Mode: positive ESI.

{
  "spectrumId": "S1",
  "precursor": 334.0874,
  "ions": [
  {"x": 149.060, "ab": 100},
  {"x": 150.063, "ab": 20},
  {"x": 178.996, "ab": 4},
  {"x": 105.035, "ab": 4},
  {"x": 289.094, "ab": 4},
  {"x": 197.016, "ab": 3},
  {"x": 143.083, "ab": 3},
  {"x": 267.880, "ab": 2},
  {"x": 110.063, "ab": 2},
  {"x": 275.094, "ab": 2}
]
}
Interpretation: Candidate ion formulas, none certain: C11H16N3O9+ (50% of fragment height). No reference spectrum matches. Eluted at 13.0 min.

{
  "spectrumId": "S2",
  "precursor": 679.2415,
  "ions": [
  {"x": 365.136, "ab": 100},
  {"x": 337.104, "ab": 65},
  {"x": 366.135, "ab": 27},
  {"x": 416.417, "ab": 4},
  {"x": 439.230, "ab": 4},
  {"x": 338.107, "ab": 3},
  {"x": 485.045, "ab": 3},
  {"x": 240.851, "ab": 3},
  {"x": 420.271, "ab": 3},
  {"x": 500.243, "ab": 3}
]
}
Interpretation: Best ion formula, uncertain: C35H35N8O5S+. A better scan would help confirm this. Eluted at 12.7 min.
Structure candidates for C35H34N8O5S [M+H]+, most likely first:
- [C-]#[N+]C(=Cc1cc2c(s1)-c1ccc(N(C)CCOC(=O)NCc3ccc(COc4nc(N)nc5nc[nH]c45)cc3)cc1C2(C)C)C(=O)OC, p=0.17
- COC(=O)C(C#N)=Cc1cc2c(s1)-c1ccc(N(C)CCOC(=O)NCc3ccc(COc4nc(N)nc5nc[nH]c45)cc3)cc1C2(C)C, p=0.09
- other, p=0.74

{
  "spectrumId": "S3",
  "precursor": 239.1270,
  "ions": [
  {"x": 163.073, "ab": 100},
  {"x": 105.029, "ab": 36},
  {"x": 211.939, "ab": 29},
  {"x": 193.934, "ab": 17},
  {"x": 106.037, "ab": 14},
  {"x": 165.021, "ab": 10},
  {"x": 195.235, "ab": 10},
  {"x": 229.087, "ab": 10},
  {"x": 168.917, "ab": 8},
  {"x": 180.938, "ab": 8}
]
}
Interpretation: Composition C13H19O4+; not identified further. A better scan would help confirm this. Some main peaks are unassigned, so the spectrum may be mixed. Eluted at 12.4 min.

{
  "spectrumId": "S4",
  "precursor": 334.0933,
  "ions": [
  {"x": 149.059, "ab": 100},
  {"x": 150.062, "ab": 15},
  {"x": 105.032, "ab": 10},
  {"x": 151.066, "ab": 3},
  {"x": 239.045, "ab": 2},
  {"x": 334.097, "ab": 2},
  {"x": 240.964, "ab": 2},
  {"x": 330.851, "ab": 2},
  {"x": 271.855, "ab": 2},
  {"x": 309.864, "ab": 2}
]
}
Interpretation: Formula: undetermined. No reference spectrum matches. Eluted at 12.6 min.

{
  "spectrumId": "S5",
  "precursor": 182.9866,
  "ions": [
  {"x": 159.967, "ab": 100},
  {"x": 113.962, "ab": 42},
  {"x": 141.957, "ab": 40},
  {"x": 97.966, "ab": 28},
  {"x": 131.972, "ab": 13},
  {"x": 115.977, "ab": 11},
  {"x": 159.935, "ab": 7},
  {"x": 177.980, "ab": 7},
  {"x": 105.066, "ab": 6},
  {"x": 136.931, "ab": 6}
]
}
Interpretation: Reads as inorganic or metal-containing ion. Eluted at 13.0 min.

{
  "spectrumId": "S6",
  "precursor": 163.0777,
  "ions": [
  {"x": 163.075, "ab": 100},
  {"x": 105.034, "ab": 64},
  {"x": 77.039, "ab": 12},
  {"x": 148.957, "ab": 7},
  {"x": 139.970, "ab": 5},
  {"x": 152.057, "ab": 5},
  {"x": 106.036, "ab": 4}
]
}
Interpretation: C10H11O2+; most likely C10H10O2 as [M+H]+. No structure assigned. Eluted at 12.4 min.
Assigned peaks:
- 77.039 C6H5+ loss of C4H6O2
- 105.034 C7H5O+ loss of C3H6O
- 163.075 precursor
Structure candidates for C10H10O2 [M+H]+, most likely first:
- Allyl benzoate, C=CCOC(=O)c1ccccc1, p=0.08
- Benzoylacetone, CC(=O)CC(=O)c1ccccc1, p=0.08
- 1-(7-methoxycyclohepta-1,3,4,6-tetraen-1-yl)ethanone, COC1=CC=C=CC=C1C(C)=O, p=0.08
- [6-(2-methoxyethenyl)cyclohexa-2,4-dien-1-ylidene]methanone, COC=CC1C=CC=CC1=C=O, p=0.05
- 1-hexa-1,3,5-triynoxybutan-2-ol, C#CC#CC#COCC(O)CC, p=0.05
- other, p=0.66

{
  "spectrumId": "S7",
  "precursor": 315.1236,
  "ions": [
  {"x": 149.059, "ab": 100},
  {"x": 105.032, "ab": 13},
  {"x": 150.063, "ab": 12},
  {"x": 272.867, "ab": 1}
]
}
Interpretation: [M+H]+ of C18H18O5; probably Diethylene glycol dibenzoate, O=C(OCCOCCOC(=O)c1ccccc1)c1ccccc1 or a near isomer. Eluted at 12.7 min.
Assigned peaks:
- 149.059 C9H9O2+
Structure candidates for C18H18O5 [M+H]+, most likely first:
- Diethylene glycol dibenzoate, O=C(OCCOCCOC(=O)c1ccccc1)c1ccccc1, p=0.42
- other, p=0.58

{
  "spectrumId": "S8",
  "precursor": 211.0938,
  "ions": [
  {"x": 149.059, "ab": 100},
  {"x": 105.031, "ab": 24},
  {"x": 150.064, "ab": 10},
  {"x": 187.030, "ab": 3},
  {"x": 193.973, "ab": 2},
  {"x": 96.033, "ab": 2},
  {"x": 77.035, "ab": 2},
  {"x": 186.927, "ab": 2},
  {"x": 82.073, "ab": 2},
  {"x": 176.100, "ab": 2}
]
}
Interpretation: Best ion formula, uncertain: C9H16NaO4+. The call may need more than this one scan. Eluted at 12.9 min.

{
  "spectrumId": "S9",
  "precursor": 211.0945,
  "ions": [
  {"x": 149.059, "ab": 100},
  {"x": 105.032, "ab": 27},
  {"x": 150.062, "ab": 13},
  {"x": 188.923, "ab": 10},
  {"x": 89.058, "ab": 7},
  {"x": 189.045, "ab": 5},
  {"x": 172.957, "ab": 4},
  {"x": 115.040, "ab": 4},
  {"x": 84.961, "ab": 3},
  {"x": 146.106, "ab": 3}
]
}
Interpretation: Best ion formula, uncertain: C9H16NaO4+. A better scan would help confirm this. Eluted at 12.4 min.

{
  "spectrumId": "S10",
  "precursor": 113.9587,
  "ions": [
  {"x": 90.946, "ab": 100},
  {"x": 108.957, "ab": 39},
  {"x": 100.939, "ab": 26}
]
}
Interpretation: Reads as inorganic or metal-containing ion. Eluted at 12.7 min.

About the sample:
Source: Homo sapiens
Acquired on: maXis
Preparation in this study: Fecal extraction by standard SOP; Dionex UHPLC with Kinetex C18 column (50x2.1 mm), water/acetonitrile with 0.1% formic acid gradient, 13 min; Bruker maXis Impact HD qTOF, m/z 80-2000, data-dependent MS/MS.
Material: feces
Dataset: Danone fermentation study
